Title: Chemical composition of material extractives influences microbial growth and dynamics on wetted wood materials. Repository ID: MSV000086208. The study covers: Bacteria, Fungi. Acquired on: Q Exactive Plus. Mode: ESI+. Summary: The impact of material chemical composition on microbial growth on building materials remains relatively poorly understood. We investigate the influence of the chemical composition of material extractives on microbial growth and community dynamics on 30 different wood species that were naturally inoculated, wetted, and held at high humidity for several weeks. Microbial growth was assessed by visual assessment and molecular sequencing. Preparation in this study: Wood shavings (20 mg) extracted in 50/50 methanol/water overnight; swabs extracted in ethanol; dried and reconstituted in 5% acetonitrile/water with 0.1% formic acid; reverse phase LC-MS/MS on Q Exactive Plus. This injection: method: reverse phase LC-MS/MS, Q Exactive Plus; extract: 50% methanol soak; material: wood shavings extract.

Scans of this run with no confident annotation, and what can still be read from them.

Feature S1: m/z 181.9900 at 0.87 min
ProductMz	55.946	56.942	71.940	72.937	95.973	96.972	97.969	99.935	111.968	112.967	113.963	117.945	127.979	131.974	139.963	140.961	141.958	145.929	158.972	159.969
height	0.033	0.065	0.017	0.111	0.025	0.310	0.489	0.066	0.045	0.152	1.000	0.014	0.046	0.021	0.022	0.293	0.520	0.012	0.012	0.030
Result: Likely inorganic or metal-containing ion.

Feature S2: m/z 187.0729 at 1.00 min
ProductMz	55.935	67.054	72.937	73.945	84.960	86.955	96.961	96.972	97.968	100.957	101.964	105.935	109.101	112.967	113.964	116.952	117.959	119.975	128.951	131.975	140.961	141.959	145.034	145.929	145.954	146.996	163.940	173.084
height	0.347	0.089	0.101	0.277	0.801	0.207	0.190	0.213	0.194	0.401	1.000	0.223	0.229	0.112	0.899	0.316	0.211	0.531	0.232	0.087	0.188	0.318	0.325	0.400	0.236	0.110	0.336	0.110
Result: Low-mass fragments fit 67.054 C5H7+.

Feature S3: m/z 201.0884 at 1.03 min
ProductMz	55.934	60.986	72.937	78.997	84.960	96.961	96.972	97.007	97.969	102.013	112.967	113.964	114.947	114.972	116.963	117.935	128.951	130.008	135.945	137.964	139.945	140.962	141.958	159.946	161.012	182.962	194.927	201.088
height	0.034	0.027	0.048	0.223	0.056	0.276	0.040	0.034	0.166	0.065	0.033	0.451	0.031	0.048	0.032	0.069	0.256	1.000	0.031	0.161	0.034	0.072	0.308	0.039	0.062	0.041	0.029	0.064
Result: Ion formula probably C11H14NaO2+. Another ion of the same compound would help confirm this. Much of the strong signal is not assigned to this ion.

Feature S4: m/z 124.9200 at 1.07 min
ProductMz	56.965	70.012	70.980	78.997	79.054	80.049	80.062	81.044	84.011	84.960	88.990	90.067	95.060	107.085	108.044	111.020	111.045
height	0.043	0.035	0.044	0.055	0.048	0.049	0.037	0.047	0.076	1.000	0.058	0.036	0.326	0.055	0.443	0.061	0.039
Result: Unknown.

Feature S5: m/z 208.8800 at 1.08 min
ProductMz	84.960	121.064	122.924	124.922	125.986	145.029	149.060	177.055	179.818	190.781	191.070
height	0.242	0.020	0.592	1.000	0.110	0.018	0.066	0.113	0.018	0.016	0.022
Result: Likely inorganic or metal-containing ion.

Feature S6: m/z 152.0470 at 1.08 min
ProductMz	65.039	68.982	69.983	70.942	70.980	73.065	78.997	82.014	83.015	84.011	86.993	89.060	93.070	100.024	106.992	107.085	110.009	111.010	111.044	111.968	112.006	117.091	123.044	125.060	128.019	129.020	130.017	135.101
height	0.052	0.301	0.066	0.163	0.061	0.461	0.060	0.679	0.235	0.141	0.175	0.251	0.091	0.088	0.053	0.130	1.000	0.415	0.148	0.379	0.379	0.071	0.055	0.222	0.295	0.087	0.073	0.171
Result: Ion formula probably C6H11KNO+. Another ion of the same compound would help confirm this. Much of the strong signal is not assigned to this ion.

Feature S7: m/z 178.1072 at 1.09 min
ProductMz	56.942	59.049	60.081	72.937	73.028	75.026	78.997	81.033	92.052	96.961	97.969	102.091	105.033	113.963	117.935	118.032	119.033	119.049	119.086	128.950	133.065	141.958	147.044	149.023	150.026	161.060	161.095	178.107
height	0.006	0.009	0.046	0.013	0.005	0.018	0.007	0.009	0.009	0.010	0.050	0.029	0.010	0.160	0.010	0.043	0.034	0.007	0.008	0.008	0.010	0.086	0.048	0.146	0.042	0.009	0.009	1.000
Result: C7H16NO4+; most likely C7H15NO4 as [M+H]+. No structure assigned.

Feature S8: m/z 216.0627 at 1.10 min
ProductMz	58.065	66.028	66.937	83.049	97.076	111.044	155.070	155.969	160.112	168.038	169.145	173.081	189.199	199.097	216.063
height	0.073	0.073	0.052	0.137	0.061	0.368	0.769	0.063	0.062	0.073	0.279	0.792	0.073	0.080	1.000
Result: Ion formula probably C7H15KNO4+. Another ion of the same compound would help confirm this.
Annotated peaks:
  216.063 precursor
  111.044 C6H7O2+ (CH8KNO2 lost)
  83.049 C5H7O+ (C2H8KNO3 lost)
  58.065 C3H8N+ (C4H7KO4 lost)

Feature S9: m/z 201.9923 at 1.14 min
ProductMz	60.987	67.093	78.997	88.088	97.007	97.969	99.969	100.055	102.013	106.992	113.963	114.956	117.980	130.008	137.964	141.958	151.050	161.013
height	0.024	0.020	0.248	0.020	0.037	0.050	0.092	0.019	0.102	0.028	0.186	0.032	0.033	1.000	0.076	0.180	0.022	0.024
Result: Formula candidates: C5H4N3O4S+, score 0.59. If right, neutral C5H3N3O4S, [M+H]+. If C5H4N3O4S+: main product ions: 141.958 C4NO3S+, 130.008 C3H4N3OS+, 113.963 C3NO2S+, 97.969 C3NOS+.

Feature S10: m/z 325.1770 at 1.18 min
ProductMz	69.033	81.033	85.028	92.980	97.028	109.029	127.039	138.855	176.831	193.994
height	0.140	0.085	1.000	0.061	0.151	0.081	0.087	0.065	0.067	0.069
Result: Ion formula probably C16H25N2O5+.
Annotated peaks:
  127.039 C6H7O3+ (C10H18N2O2 lost)
  109.029 C6H5O2+
  97.028 C5H5O2+
  85.028 C4H5O2+
  81.033 C5H5O+
  69.033 C4H5O+

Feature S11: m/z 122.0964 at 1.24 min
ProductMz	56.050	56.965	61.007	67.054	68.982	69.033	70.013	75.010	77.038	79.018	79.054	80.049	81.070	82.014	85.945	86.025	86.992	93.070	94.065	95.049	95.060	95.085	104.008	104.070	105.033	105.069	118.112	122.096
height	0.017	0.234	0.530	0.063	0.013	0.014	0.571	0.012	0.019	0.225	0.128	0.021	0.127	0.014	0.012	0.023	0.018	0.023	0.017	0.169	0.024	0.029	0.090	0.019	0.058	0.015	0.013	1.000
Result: Ion formula probably C8H12N+. This spectrum alone may not be enough to confirm it.

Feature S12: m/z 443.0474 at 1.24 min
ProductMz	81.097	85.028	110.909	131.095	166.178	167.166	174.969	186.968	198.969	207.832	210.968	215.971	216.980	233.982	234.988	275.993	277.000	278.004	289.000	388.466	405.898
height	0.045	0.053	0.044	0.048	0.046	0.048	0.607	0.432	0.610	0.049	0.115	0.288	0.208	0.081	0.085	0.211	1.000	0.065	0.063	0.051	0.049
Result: Not annotated.

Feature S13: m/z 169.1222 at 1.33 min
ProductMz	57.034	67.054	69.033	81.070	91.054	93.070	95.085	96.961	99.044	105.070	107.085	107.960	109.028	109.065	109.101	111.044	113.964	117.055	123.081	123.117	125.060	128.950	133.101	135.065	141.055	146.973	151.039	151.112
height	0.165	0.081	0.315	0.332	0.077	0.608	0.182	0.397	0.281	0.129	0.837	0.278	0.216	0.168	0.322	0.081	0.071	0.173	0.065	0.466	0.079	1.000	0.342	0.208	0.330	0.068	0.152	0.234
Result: C10H17O2+; most likely C10H16O2 as [M+H]+. No structure assigned.
Annotated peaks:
  151.112 C10H15O+ (H2O lost)
  133.101 C10H13+ (2 H2O lost)
  125.060 C7H9O2+ (C3H8 lost)
  123.117 C9H15+ (CH2O2 lost)
  123.081 C8H11O+ (C2H6O lost)
  111.044 C6H7O2+ (C4H10 lost)
  109.101 C8H13+ (C2H4O2 lost)
  109.065 C7H9O+ (C3H8O lost)
  107.085 C8H11+ (C2H6O2 lost)
  105.070 C8H9+ (C2H8O2 lost)
  99.044 C5H7O2+ (C5H10 lost)
  95.085 C7H11+ (C3H6O2 lost)
  93.070 C7H9+ (C3H8O2 lost)
  91.054 C7H7+ (C3H10O2 lost)
  81.070 C6H9+ (C4H8O2 lost)
  69.033 C4H5O+ (C6H12O lost)
  67.054 C5H7+ (C5H10O2 lost)
  57.034 C3H5O+ (C7H12O lost)

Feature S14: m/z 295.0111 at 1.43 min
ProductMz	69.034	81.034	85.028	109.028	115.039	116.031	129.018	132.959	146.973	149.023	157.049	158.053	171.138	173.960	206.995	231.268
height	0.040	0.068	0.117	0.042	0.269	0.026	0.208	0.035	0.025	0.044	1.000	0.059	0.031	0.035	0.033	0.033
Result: Low-mass fragments fit 115.039 C5H7O3+, 85.028 C4H5O2+. Formula candidates: C9H11O9S+, score 0.28.

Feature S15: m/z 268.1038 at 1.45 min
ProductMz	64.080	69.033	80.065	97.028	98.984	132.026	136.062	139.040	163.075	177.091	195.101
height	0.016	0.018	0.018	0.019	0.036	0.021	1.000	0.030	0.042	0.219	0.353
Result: Tentatively Adenosine, Nc1ncnc2c1ncn2C1OC(CO)C(O)C1O or a related isomer (C10H13N5O4, [M+H]+).
Annotated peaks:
  136.062 C5H6N5+ (C5H8O4 lost)
Ranked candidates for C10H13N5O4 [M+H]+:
  Adenosine, Nc1ncnc2c1ncn2C1OC(CO)C(O)C1O 0.30
  none of these 0.70
